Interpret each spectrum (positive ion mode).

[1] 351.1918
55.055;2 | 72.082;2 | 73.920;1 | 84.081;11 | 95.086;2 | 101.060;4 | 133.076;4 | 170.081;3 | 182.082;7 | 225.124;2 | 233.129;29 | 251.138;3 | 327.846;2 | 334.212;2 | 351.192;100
Ranked ion formulas (unconfirmed): C18H27N2O5+, score 0.62. Top candidate: [M+H]+ of C18H26N2O5. Assuming C18H27N2O5+: fragments: 251.138 C13H19N2O3+, 233.129 C13H17N2O2+, 225.124 C11H17N2O3+, 182.082 C9H12NO3+, 170.081 C8H12NO3+, 133.076 C8H9N2+, 101.060 C5H9O2+, 95.086 C7H11+, 84.081 C5H10N+, 72.082 C4H10N+, 55.055 C4H7+. Observed at 2.4 min.

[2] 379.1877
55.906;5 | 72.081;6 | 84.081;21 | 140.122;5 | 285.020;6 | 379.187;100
By mass alone: 84.081 C5H10N+, 72.081 C4H10N+. Often a marker: 84.081 (lysine or pipecolate immonium); isomers are possible. Observed at 2.3 min.

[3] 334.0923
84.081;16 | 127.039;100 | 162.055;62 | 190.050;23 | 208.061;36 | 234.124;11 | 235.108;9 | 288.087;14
Losses from the precursor: CH2O2 to 288.087. By mass alone: 84.081 C5H10N+. Often a marker: 84.081 (lysine or pipecolate immonium); isomers are possible. Observed at 2.4 min.

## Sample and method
Sample origin: Rattus norvegicus
Acquired on: Q Exactive
Preparation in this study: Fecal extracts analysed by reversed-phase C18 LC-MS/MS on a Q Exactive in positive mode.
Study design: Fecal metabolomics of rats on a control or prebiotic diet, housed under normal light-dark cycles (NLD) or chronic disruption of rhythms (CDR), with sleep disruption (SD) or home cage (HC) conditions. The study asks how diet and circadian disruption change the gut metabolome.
Treatment: control diet
Material: feces
Title: ONR Primary - Rat - fecal
Tags: ONR, Stool, metabolomics, sleep, GNPS
